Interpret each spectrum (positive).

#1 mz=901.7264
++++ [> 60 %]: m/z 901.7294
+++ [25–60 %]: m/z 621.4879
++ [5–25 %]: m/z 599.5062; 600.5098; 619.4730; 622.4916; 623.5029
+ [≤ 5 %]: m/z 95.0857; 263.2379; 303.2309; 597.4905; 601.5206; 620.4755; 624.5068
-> Best ion formula, uncertain: C57H98NaO6+. Observed at 26.9 min.
Peak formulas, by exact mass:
95.0857 C7H11+
263.2379 C18H31O+
597.4905 C39H65O4+
599.5062 C39H67O4+
901.7294 C57H98NaO6+ precursor

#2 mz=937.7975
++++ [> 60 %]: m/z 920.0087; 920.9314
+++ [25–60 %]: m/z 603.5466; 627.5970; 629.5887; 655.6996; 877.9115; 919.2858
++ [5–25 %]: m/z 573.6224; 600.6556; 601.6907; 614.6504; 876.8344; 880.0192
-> Best ion formula, uncertain: C59H105N2O6+. Another ion of the same compound would help confirm this. Observed at 26.9 min.

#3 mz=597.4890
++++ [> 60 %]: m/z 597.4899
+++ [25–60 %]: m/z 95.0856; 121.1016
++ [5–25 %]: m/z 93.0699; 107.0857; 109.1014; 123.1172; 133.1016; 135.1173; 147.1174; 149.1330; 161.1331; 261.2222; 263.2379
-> Best ion formula, uncertain: C39H65O4+. Observed at 26.9 min.
Peak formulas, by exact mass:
93.0699 C7H9+
95.0856 C7H11+
107.0857 C8H11+
109.1014 C8H13+
121.1016 C9H13+
123.1172 C9H15+
133.1016 C10H13+
135.1173 C10H15+
147.1174 C11H15+
149.1330 C11H17+
161.1331 C12H17+
261.2222 C18H29O+
263.2379 C18H31O+
597.4899 C39H65O4+ precursor

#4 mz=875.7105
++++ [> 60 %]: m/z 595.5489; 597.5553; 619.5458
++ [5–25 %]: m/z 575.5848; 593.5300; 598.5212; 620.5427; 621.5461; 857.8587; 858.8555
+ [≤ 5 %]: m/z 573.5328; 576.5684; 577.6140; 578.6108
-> Ion formula C55H96NaO6+; adduct and structure open. A better scan would help confirm this. Observed at 27.0 min.
Peak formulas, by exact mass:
595.5489 C41H71O2+

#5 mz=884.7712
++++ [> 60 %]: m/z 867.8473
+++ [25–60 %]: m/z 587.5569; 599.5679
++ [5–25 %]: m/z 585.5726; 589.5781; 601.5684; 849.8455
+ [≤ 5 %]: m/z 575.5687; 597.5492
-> Best ion formula, uncertain: C56H102NO6+. Observed at 27.1 min.

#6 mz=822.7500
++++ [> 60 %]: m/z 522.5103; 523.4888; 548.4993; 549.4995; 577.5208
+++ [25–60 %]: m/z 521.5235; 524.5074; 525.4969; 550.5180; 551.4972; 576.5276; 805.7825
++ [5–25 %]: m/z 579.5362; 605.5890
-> Best ion formula, uncertain: C51H98NO6+. The selected precursor is its M+2 isotope peak. Observed at 27.2 min.

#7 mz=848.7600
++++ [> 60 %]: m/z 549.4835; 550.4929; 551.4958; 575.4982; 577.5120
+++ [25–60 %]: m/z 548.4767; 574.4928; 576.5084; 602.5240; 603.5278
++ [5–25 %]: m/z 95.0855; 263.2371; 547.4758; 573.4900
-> Best ion formula, uncertain: C53H100NO6+. The selected precursor is its M+2 isotope peak. Observed at 27.2 min.

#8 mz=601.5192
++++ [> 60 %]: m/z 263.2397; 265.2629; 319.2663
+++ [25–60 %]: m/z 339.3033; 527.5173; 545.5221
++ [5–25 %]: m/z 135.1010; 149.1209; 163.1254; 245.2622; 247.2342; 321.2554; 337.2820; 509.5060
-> Best ion formula, uncertain: C39H69O4+. Observed at 27.2 min.

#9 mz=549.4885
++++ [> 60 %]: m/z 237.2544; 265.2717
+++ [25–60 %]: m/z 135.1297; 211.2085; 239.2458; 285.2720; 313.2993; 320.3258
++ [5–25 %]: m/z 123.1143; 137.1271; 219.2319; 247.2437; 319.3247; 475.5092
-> Ion formula C35H65O4+; adduct and structure open. A better scan would help confirm this. Observed at 27.2 min.

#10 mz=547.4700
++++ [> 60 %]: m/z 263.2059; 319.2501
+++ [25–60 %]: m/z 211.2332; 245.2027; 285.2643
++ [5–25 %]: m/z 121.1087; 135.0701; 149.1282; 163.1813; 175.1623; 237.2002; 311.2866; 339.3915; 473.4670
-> Ion formula C35H63O4+; adduct and structure open. A better scan would help confirm this. Much of the strong signal is not assigned to this ion. Observed at 27.2 min.

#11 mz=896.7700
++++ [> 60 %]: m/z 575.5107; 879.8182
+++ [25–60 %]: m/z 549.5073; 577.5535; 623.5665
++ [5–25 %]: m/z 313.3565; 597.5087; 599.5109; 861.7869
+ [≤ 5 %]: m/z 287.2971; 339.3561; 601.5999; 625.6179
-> Ion formula C57H102NO6+; adduct and structure open. Observed at 27.3 min.

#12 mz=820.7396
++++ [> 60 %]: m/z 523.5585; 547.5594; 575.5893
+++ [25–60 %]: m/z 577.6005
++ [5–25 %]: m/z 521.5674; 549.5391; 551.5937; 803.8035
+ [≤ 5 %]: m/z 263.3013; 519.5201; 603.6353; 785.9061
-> Best ion formula, uncertain: C51H98NO6+. A better scan would help confirm this. Observed at 27.3 min.

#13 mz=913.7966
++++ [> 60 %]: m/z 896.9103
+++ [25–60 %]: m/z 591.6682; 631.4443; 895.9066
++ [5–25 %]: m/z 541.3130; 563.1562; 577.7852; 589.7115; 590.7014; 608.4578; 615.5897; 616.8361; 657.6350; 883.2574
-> Ion formula C57H105N2O6+; adduct and structure open. Another ion of the same compound would help confirm this. Observed at 27.3 min.

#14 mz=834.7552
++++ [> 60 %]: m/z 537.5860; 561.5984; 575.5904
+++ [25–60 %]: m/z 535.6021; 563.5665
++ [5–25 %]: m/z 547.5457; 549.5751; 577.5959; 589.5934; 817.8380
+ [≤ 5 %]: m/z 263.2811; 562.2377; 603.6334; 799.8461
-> Ion formula C52H100NO6+; adduct and structure open. A better scan would help confirm this. Observed at 27.4 min.
Peak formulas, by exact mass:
547.5457 C37H71O2+
561.5984 C39H77O+
589.5934 C40H77O2+

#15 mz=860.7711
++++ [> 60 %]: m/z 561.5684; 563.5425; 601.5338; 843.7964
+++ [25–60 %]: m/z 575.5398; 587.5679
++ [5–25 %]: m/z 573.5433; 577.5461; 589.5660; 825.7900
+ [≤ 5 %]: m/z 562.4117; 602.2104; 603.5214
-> Best ion formula, uncertain: C54H102NO6+. Observed at 27.5 min.

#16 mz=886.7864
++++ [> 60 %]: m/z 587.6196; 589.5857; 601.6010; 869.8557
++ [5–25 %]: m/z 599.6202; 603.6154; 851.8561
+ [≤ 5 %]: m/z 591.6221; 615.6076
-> Ion formula C56H104NO6+; adduct and structure open. A better scan would help confirm this. Much of the strong signal is not assigned to this ion. Observed at 27.5 min.

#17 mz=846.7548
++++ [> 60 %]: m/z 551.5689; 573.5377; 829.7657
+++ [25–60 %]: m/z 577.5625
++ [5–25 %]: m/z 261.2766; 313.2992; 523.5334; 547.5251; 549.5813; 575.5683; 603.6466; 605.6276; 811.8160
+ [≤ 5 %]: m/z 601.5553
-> Best ion formula, uncertain: C53H100NO6+. Observed at 27.5 min.

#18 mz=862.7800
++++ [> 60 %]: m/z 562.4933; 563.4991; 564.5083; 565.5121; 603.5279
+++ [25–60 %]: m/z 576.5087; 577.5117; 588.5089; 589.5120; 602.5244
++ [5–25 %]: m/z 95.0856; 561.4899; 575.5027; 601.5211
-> Best ion formula, uncertain: C54H102NO6+. The selected precursor is its M+2 isotope peak. Observed at 27.5 min.

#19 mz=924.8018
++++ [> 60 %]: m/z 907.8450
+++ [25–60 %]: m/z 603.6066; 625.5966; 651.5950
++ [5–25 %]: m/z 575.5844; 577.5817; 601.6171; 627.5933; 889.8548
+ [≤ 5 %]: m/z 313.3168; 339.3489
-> Best ion formula, uncertain: C59H106NO6+. Observed at 27.5 min.
Peak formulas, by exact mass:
603.6066 C41H79O2+
625.5966 C43H77O2+
627.5933 C39H79O5+
651.5950 C41H79O5+

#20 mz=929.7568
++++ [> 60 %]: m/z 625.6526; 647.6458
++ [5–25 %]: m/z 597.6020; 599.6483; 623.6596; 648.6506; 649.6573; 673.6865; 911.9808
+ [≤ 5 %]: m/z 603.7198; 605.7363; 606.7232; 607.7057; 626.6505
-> Best ion formula, uncertain: C59H102NaO6+. Observed at 27.6 min.
Peak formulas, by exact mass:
625.6526 C41H85O3+

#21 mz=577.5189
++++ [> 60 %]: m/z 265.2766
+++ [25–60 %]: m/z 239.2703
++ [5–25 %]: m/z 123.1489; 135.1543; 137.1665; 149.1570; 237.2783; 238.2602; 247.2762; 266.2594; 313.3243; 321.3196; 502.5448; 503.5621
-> Ion formula C37H69O4+; adduct and structure open. A better scan would help confirm this. Observed at 27.6 min.

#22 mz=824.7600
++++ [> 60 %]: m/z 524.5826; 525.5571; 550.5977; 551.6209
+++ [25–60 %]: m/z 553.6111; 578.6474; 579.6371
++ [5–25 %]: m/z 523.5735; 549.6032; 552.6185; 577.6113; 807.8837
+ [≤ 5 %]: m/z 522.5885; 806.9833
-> Best ion formula, uncertain: C51H100NO6+. The selected precursor is its M+2 isotope peak. Observed at 27.7 min.

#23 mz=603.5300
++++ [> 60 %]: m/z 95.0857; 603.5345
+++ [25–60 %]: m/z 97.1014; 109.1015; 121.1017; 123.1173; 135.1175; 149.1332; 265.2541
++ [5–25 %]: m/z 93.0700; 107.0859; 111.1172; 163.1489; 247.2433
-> Fragments with one fitting formula: 163.1489 C12H19+, 149.1332 C11H17+, 135.1175 C10H15+, 123.1173 C9H15+, 121.1017 C9H13+, 111.1172 C8H15+, 109.1015 C8H13+, 107.0859 C8H11+, 97.1014 C7H13+, 95.0857 C7H11+, 93.0700 C7H9+. Ranked ion formulas (unconfirmed): C34H71N2O6+ (87% of fragment height). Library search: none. Observed at 27.7 min.

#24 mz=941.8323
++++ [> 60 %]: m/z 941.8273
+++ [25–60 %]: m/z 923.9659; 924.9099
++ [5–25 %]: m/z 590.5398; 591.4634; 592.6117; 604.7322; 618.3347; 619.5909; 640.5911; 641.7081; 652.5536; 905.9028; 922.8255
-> Best ion formula, uncertain: C59H109N2O6+. Another ion of the same compound would help confirm this. Observed at 27.8 min.

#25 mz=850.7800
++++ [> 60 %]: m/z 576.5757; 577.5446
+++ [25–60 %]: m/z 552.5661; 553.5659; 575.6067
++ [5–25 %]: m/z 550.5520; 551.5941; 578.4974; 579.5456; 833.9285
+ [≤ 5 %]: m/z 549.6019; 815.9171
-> Best ion formula, uncertain: C53H102NO6+. The selected precursor is its M+2 isotope peak. Observed at 27.8 min.

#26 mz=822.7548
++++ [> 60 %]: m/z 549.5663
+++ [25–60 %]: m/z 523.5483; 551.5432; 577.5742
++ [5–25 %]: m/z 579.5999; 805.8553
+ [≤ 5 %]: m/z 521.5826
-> Best ion formula, uncertain: C51H100NO6+. A better scan would help confirm this. Observed at 27.8 min.

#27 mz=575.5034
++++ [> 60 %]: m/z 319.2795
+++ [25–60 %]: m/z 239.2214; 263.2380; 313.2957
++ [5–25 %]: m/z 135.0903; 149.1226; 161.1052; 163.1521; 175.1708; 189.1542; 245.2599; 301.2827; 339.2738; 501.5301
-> Ion formula C37H67O4+; adduct and structure open. A better scan would help confirm this. Observed at 27.8 min.

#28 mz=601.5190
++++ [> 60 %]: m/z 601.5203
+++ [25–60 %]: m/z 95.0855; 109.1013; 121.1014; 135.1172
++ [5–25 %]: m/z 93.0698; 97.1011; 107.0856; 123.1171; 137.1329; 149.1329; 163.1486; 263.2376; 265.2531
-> Ion C39H69O4+, likely [M+H-H2O]+ of C39H70O5; structure open. Observed at 27.9 min.
Peak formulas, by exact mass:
93.0698 C7H9+
95.0855 C7H11+
97.1011 C7H13+
107.0856 C8H11+
109.1013 C8H13+
121.1014 C9H13+
123.1171 C9H15+
135.1172 C10H15+
137.1329 C10H17+
149.1329 C11H17+
163.1486 C12H19+
263.2376 C18H31O+
265.2531 C18H33O+
601.5203 C39H69O4+ precursor

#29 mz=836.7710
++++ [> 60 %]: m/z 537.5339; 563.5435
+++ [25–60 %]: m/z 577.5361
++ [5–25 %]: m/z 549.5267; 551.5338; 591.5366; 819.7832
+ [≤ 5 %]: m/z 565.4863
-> Best ion formula, uncertain: C52H102NO6+. A better scan would help confirm this. Observed at 27.9 min.

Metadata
Organism or sample type: Homo sapiens
Acquired on: LTQ Velos ETD
Preparation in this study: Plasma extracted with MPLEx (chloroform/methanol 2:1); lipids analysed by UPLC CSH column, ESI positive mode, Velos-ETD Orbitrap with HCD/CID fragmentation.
Material: blood plasma
Method: LC-MS/MS lipidomics, positive mode
Dataset: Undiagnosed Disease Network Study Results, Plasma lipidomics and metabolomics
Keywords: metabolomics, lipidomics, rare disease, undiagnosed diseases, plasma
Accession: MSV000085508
